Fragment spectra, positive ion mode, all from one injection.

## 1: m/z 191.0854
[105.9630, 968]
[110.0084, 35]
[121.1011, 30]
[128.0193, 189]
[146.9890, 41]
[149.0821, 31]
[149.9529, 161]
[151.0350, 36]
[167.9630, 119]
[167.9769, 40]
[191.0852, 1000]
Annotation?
Reads as inorganic or metal-containing ion. Confidence 0.80. Retention 377 s.

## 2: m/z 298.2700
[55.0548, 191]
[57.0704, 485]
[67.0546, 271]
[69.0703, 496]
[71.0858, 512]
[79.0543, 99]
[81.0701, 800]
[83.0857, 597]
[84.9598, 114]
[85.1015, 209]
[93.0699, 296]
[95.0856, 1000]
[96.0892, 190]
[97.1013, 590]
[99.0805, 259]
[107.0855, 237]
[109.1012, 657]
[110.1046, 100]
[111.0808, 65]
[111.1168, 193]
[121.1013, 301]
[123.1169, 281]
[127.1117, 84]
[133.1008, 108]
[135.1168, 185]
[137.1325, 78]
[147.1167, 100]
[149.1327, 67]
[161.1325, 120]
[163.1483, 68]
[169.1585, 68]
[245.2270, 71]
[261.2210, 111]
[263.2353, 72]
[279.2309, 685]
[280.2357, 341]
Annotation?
Low-mass fragments fit 97.1013 C7H13+, 95.0856 C7H11+, 93.0699 C7H9+, 85.1015 C6H13+, 83.0857 C6H11+, 81.0701 C6H9+, 79.0543 C6H7+, 71.0858 C5H11+, 69.0703 C5H9+, 67.0546 C5H7+, 57.0704 C4H9+, 55.0548 C4H7+. Retention 386 s.

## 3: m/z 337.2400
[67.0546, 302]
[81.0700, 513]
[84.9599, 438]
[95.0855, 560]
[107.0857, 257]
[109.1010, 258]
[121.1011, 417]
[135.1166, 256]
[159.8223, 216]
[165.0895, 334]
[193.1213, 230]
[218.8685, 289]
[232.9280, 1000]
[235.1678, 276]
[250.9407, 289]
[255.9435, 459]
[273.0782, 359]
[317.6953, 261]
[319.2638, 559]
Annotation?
Low-mass fragments fit 135.1166 C10H15+, 121.1011 C9H13+, 109.1010 C8H13+, 107.0857 C8H11+, 95.0855 C7H11+, 81.0700 C6H9+, 67.0546 C5H7+. Retention 372 s.

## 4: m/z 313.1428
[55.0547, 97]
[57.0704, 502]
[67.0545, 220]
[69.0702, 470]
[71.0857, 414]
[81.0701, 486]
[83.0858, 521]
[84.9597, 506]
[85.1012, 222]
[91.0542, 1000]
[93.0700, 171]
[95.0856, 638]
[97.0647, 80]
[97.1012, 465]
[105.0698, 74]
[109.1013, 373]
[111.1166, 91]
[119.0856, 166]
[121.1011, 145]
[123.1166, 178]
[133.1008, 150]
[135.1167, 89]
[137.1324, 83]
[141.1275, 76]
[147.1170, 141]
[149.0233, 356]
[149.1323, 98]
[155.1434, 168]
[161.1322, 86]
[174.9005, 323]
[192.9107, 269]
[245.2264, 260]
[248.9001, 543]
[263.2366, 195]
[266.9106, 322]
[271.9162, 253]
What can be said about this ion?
Tentative composition C19H21O4+. Confidence 0.84. Retention 405 s.
Assigned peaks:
- m/z 55.0547 C4H7+
- m/z 57.0704 C4H9+
- m/z 67.0545 C5H7+
- m/z 69.0702 C5H9+
- m/z 71.0857 C5H11+
- m/z 81.0701 C6H9+
- m/z 83.0858 C6H11+
- m/z 85.1012 C6H13+
- m/z 91.0542 C7H7+
- m/z 93.0700 C7H9+
- m/z 95.0856 C7H11+
- m/z 97.0647 C6H9O+
- m/z 97.1012 C7H13+
- m/z 105.0698 C8H9+
- m/z 109.1013 C8H13+
- m/z 111.1166 C8H15+
- m/z 119.0856 C9H11+
- m/z 121.1011 C9H13+
- m/z 123.1166 C9H15+
- m/z 133.1008 C10H13+
- m/z 135.1167 C10H15+
- m/z 147.1170 C11H15+
- m/z 149.0233 C8H5O3+
- m/z 149.1323 C11H17+
- m/z 161.1322 C12H17+

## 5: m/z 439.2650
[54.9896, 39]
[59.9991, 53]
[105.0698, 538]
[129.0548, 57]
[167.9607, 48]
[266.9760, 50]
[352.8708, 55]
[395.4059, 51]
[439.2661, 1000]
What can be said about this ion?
Low-mass fragments fit 129.0548 C6H9O3+, 105.0698 C8H9+. Retention 373 s.

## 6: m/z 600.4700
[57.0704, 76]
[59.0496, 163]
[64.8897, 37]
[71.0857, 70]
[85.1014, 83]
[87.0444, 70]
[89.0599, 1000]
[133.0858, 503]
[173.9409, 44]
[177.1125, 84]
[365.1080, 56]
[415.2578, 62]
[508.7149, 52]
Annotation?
[M+NH4]+ of C30H62O10; probably Polidocanol, CCCCCCCCCCCCOCCOCCOCCOCCOCCOCCOCCOCCOCCO or a near isomer. Likely class: Organooxygen compounds. Confidence 0.83. Retention 402 s.
Possible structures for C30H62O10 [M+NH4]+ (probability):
- Polidocanol, CCCCCCCCCCCCOCCOCCOCCOCCOCCOCCOCCOCCOCCO 0.83
- something else 0.17
Assigned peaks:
- m/z 57.0704 C4H9+
- m/z 59.0496 C3H7O+
- m/z 71.0857 C5H11+
- m/z 85.1014 C6H13+
- m/z 87.0444 C4H7O2+
- m/z 89.0599 C4H9O2+
- m/z 133.0858 C6H13O3+
- m/z 177.1125 C8H17O4+

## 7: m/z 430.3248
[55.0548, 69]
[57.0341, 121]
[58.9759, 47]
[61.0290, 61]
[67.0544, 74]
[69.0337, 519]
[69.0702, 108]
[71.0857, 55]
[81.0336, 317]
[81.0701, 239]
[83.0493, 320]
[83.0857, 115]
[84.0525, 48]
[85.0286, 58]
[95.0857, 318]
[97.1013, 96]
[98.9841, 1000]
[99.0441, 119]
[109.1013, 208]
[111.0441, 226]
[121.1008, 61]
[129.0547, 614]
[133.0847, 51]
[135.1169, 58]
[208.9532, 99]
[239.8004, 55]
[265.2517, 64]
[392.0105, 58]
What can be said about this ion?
Ion formula C24H45O6+; adduct and structure open. What was isolated is the M+1 isotope of that ion. Confidence 0.91. Retention 367 s.

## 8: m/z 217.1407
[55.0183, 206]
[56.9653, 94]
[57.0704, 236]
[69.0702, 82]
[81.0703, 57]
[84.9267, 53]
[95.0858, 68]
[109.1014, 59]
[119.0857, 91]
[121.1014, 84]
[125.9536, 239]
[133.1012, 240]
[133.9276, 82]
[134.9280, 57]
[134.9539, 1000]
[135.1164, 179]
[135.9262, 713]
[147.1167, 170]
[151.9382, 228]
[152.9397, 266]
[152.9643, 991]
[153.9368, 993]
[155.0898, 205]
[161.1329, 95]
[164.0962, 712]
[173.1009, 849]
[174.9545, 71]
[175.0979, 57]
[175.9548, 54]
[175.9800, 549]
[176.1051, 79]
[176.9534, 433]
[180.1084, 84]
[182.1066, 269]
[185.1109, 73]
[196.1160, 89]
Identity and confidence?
No annotation. Retention 417 s.

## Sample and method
Mass spectrometer: Q Exactive
Run type: blank
Method: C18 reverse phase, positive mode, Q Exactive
Data set: ONR Primary - plasma
Tags: sleep, GNPS, plasma, metabolomics
MassIVE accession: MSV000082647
